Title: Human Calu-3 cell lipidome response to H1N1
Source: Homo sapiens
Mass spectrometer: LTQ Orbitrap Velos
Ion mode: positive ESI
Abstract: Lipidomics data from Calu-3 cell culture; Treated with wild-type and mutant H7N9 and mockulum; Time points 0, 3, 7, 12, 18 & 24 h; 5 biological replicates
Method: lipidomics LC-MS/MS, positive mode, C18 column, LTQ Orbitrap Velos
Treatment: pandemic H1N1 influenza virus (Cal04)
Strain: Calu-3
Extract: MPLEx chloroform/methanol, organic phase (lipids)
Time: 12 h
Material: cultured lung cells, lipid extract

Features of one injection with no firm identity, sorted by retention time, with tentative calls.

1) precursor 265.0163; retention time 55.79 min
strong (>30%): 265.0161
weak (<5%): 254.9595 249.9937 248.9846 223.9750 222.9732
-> Likely inorganic or metal-containing ion.

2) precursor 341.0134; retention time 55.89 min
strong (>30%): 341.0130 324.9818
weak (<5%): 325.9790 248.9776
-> Likely inorganic or metal-containing ion.

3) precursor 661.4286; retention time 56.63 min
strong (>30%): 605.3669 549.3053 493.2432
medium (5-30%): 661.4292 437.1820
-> Losses from the precursor: C4H8 to 605.3669. Formula candidates: C38H61O9+ 0.16.

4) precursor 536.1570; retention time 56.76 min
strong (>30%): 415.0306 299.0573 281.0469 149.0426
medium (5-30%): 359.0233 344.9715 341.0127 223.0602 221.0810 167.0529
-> Likely siloxane background ion.

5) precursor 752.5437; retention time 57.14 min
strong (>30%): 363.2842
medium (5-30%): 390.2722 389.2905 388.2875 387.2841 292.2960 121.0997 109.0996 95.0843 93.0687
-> Tentative composition C39H79NO10P+. This spectrum alone may not be enough to confirm it.

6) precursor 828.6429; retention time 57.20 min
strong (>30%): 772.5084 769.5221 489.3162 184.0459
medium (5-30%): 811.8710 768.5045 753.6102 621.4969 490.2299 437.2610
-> Losses from the precursor: C2H5NO2 to 753.6102.

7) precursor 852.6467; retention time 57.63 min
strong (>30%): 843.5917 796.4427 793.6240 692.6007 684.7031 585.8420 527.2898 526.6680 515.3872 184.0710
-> Likely formula C49H90NO8P ([M+H]+, ion C49H91NO8P+).

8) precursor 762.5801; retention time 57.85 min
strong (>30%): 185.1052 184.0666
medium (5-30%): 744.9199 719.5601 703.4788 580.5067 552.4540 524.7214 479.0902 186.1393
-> Tentative composition C45H81NO6P+. Another ion of the same compound would help confirm this.

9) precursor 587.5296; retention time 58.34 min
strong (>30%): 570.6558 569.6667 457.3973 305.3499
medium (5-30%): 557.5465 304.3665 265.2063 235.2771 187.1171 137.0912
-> Unassigned.

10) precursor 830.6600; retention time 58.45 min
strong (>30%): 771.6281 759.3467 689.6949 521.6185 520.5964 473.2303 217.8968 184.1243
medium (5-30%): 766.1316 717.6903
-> Tentative composition C47H93NO8P+. This scan alone may not settle the call.

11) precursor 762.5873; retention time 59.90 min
strong (>30%): 184.1253 [C14H16+•]
medium (5-30%): 712.7806 668.1484 609.8480 429.8242 185.1096
weak (<5%): 691.5695 610.6819
-> Tentative composition C45H80NO8+. This scan alone may not settle the call.

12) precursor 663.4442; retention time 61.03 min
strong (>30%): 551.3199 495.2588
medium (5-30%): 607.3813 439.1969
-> Losses from the precursor: C4H8 to 607.3813. Formula candidates: C38H63O9+ 0.13.

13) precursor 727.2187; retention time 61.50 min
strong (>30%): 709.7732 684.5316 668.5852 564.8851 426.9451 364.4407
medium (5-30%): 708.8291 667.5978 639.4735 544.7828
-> Tentative composition C31H39N2O18+. Another ion of the same compound would help confirm this. Much of the strong signal is not assigned to this ion.

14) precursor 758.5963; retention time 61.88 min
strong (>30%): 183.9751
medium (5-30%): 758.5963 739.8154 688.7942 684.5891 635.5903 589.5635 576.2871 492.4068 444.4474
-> Tentative composition C43H83NO7P+. What was isolated is the M+2 isotope of that ion.

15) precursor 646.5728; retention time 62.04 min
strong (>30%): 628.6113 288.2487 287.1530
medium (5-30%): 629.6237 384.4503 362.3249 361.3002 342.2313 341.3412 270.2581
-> Tentative composition C41H76NO4+. This scan alone may not settle the call.

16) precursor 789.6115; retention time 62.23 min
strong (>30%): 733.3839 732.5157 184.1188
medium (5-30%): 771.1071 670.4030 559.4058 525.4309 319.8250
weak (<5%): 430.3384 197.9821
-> Tentative composition C43H86N2O8P+. Much of the strong signal is not assigned to this ion.

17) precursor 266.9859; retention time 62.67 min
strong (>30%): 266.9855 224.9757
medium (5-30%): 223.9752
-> Likely inorganic or metal-containing ion.

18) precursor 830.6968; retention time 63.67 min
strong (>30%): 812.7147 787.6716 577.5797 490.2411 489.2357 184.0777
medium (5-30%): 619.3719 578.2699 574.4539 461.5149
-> Tentative composition C48H97NO7P+. This scan alone may not settle the call.

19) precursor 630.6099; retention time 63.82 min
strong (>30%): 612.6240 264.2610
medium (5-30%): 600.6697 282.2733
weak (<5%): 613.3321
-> Likely inorganic or metal-containing ion. This scan alone may not settle the call.

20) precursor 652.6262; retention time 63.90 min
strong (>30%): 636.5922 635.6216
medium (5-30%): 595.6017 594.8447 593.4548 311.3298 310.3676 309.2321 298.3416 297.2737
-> Formula candidates: C41H82NO4+ 0.40.

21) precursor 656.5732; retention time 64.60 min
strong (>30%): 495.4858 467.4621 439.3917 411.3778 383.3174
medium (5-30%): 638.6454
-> Formula candidates: C41H74N3O3+ 0.46.

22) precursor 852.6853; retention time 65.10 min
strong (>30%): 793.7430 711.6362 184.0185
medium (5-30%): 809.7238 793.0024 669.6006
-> Tentative composition C50H95NO7P+. Much of the strong signal is not assigned to this ion.

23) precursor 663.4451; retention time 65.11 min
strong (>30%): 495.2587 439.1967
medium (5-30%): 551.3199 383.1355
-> Formula candidates: C38H63O9+ 0.39.

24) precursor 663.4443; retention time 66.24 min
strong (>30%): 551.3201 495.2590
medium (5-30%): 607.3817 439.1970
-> Losses from the precursor: C4H8 to 607.3817. Formula candidates: C38H63O9+ 0.16.

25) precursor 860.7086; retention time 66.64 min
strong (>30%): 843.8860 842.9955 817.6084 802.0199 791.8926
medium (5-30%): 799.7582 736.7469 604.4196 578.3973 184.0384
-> Tentative composition C49H99NO8P+. This scan alone may not settle the call.

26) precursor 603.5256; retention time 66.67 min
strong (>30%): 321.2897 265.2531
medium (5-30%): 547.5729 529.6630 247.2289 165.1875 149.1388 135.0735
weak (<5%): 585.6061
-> Low-mass fragments fit 149.1388 C5H17N4O+. Formula candidates: C41H67N2O+ 0.16.

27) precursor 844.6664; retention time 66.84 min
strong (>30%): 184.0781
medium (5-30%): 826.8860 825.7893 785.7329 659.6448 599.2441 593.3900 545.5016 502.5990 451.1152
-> Tentative composition C51H90NO8+.

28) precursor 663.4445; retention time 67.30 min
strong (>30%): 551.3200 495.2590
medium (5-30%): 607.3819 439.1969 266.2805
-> Losses from the precursor: C4H8 to 607.3819. Formula candidates: C38H63O9+ 0.20.

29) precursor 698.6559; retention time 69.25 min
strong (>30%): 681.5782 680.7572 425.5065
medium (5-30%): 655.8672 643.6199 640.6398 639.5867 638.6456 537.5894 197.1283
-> Likely inorganic or metal-containing ion.

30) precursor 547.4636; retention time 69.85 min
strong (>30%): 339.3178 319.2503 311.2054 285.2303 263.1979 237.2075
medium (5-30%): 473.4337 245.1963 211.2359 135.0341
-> Unassigned.

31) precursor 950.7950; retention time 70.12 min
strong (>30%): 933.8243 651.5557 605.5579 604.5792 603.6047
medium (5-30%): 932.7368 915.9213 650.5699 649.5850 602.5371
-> Tentative composition C57H109NO7P+. This scan alone may not settle the call.

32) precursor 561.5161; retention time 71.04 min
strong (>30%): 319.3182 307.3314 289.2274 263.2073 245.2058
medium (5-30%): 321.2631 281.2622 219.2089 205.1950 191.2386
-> Unassigned.

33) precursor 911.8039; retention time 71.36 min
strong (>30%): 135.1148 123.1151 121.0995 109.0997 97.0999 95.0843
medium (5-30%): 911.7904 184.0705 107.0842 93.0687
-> Tentative composition C59H107O6+. Much of the strong signal is not assigned to this ion.

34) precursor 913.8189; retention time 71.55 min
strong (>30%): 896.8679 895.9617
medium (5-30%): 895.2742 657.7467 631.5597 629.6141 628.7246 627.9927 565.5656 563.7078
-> Tentative composition C57H110NaO6+.
